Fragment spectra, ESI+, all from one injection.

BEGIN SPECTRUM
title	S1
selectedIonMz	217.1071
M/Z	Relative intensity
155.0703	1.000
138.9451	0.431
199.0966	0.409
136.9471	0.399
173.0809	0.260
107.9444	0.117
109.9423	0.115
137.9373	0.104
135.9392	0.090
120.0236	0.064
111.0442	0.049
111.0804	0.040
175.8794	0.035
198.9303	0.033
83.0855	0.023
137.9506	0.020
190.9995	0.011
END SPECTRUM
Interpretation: Tentative composition C10H17O5+. This spectrum alone may not be enough to confirm it. Estimated probability 0.79. Retention time: 10.9 min.
Candidates, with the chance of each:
  bis(2-hydroxyethyl) hexanedioate, O=C(CCCCC(=O)OCCO)OCCO as [M+H-H2O]+: 0.10
  Lactone G (AA-DEG), O=C1CCCCC(=O)OCCOCCO1 as [M+H]+: 0.10
  6-[2-(2-hydroxyethoxy)ethoxy]-6-oxohexanoic acid, O=C(O)CCCCC(=O)OCCOCCO as [M+H-H2O]+: 0.07
  something else: 0.73
Peak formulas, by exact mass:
  111.0442 C6H7O2+
  155.0703 C8H11O3+ (loss of C2H6O2)
  173.0809 C8H13O4+ (loss of C2H4O)
  199.0966 C10H15O4+ (loss of H2O)

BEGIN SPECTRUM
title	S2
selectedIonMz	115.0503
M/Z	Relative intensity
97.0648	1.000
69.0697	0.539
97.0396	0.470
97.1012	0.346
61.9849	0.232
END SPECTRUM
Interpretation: C4H7N2O2+; most likely C4H6N2O2 as [M+H]+. No structure assigned. Some main peaks are unassigned, so the spectrum may be mixed. Retention time: 11.0 min.

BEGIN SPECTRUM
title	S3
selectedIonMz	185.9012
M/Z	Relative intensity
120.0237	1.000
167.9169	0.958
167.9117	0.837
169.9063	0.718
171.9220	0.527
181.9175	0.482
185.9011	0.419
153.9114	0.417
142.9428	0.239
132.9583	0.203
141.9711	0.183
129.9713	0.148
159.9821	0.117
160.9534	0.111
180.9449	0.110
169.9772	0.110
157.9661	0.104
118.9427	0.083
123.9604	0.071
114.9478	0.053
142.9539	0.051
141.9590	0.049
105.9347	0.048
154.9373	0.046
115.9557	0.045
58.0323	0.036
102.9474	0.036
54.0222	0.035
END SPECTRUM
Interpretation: Likely inorganic or metal-containing ion. Estimated probability 0.80. Retention time: 11.0 min.

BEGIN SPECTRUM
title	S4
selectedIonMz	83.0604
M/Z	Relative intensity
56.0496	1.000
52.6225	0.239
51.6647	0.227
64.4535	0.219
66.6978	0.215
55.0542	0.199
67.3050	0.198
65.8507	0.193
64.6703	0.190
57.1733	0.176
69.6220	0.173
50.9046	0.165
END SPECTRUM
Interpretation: C4H7N2+; most likely C4H6N2 as [M+H]+. No structure assigned. Some main peaks are unassigned, so the spectrum may be mixed. Retention time: 11.1 min.

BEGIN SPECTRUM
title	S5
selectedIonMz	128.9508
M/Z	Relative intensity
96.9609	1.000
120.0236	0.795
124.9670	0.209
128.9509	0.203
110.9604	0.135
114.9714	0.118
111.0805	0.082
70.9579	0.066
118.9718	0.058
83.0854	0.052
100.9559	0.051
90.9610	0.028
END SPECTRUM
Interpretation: Likely inorganic or metal-containing ion. Estimated probability 0.80. Retention time: 11.3 min.

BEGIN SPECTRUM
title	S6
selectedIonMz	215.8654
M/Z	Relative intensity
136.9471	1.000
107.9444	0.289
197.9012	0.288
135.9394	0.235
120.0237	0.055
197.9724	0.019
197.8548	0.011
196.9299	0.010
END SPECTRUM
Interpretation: Likely inorganic or metal-containing ion. Estimated probability 0.80. Retention time: 11.4 min.

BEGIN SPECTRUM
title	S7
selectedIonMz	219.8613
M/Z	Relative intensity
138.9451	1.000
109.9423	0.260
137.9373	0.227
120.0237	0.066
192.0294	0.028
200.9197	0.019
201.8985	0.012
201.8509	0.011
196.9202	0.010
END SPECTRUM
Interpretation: Likely inorganic or metal-containing ion. Estimated probability 0.80. Retention time: 11.4 min.

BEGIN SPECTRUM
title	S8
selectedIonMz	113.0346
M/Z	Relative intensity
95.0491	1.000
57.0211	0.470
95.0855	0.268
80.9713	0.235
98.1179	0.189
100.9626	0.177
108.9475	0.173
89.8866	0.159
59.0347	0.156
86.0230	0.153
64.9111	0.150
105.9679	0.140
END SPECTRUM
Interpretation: C4H5N2O2+; most likely C4H4N2O2 as [M+H]+. No structure assigned. Some main peaks are unassigned, so the spectrum may be mixed. Retention time: 11.4 min.

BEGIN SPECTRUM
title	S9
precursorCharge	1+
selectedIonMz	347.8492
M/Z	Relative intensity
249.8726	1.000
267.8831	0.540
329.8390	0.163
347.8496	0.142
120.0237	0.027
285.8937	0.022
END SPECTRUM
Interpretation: Likely inorganic or metal-containing ion. Estimated probability 0.80. Retention time: 11.5 min.

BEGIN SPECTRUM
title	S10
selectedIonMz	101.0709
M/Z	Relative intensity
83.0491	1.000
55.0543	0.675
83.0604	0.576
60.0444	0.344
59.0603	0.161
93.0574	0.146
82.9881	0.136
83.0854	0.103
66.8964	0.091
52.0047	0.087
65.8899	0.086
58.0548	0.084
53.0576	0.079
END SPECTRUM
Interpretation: Tentative composition C4H9N2O+. Retention time: 11.5 min.

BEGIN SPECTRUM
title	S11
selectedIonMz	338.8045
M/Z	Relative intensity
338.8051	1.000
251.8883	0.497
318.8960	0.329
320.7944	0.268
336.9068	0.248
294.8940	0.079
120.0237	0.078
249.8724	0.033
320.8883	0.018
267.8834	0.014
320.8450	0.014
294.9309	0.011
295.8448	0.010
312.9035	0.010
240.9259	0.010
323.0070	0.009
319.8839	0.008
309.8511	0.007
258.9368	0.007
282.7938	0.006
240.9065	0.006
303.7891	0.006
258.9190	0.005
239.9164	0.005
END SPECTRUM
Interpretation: Likely inorganic or metal-containing ion. Estimated probability 0.80. Retention time: 11.6 min.

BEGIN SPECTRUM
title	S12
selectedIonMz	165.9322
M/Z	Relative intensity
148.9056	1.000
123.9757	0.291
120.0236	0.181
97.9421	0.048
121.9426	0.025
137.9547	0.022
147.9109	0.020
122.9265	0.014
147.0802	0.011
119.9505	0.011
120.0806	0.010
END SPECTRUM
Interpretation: Tentative composition C3H5BrNS+. Estimated probability 0.54. Retention time: 11.6 min.
Peak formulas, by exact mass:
  148.9056 C3H2BrS+ (loss of NH3)

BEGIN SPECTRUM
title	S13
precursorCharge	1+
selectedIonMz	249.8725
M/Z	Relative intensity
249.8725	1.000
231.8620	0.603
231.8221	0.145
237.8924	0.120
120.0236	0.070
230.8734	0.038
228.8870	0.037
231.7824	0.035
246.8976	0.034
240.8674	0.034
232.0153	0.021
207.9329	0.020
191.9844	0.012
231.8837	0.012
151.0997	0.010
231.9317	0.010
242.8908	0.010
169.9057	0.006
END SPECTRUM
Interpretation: Likely inorganic or metal-containing ion. Estimated probability 0.80. Retention time: 11.7 min.

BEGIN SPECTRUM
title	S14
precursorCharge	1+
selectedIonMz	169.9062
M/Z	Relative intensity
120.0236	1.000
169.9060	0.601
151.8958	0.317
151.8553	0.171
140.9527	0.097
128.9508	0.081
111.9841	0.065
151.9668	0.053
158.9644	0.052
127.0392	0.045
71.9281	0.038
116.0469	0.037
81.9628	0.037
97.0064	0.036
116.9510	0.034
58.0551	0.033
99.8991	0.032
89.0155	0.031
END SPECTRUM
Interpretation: Likely inorganic or metal-containing ion. Estimated probability 0.80. Retention time: 11.7 min.

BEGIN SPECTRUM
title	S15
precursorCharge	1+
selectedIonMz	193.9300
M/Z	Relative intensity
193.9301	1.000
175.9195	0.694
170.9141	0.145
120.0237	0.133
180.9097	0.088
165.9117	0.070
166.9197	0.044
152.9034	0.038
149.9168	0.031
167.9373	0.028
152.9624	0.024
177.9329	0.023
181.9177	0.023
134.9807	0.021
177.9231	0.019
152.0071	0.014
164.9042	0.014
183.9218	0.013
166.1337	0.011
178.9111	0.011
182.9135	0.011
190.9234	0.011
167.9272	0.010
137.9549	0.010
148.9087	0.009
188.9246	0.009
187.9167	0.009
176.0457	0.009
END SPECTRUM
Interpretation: Likely inorganic or metal-containing ion. Estimated probability 0.80. Retention time: 11.7 min.

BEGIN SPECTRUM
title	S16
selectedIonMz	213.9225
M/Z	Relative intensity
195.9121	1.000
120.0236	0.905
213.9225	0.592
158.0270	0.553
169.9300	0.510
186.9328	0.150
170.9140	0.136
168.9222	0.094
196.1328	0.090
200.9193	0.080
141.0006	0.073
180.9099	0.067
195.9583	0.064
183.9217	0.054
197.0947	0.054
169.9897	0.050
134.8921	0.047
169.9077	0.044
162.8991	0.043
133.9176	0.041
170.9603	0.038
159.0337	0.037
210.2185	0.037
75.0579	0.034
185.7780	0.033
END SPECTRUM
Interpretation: C5H3Cl3NO2+; most likely C5H2Cl3NO2 as [M+H]+. No structure assigned. Retention time: 11.7 min.

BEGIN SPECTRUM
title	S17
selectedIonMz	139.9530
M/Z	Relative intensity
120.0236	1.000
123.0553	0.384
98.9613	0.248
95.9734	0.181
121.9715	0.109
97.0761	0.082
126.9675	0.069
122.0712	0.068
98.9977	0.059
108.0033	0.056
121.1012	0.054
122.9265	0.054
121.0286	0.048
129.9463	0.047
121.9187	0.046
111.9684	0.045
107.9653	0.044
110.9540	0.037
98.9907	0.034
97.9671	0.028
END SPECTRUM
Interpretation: No confident match or formula. Retention time: 11.7 min.

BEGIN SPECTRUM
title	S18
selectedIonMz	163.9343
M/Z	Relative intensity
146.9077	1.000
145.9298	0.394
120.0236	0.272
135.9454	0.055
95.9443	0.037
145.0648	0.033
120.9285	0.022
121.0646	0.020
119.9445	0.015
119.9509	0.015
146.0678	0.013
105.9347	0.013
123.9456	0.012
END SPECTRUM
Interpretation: Tentative composition C3H3BrNO2+. Estimated probability 0.75. Retention time: 11.8 min.
Peak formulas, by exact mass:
  146.9077 C3BrO2+ (loss of NH3)

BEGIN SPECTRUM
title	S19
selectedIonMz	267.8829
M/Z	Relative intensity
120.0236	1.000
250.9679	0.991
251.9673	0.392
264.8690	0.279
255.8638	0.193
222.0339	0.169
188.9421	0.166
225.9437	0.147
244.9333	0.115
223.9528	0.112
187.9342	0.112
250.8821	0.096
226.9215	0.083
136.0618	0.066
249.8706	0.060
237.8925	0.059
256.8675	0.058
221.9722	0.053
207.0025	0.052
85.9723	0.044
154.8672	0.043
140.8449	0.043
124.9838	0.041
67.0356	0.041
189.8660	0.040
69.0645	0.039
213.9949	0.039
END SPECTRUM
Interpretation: Likely inorganic or metal-containing ion. Estimated probability 0.80. Retention time: 11.8 min.

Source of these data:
Source given for the study: environmental samples
Mass spectrometer: LTQ Orbitrap Velos Pro
Run details: treatment: DBNPA biocide; time: day 14; microcosm type: biotic; health: hydraulic fracturing unimpacted; material: stream water; setting: East Elk stream
Study: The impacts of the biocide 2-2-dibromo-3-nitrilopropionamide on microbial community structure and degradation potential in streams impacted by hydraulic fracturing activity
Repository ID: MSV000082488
